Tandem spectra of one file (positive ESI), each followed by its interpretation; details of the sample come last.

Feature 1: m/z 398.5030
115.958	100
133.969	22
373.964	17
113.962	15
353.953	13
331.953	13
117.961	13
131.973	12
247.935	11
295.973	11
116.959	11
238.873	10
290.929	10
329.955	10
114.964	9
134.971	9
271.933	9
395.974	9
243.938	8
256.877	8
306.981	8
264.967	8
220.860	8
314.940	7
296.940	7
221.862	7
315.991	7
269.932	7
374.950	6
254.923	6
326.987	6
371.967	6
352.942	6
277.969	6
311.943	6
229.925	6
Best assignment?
Likely inorganic or metal-containing ion. A better scan would help confirm this. Retention 302 s.

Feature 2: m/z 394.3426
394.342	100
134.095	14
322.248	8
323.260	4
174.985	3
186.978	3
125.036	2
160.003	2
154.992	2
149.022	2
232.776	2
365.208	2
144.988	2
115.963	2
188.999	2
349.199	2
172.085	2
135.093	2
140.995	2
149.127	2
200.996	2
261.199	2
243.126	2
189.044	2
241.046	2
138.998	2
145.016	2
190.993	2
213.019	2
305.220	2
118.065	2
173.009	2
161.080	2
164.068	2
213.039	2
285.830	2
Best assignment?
Formula: undetermined. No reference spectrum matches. Retention 181 s.

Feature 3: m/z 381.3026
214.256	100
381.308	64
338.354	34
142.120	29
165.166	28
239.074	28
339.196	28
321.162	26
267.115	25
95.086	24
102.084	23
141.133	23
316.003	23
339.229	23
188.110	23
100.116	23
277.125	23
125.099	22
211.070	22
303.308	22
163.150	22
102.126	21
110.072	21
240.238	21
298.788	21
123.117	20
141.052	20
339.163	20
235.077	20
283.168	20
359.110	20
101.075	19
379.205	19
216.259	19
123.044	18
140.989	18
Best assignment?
Formula: undetermined. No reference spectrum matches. Retention 170 s.

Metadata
MS platform: maXis
Run type: blank
Method: aqueous extract, maXis
Dataset: Human dataset
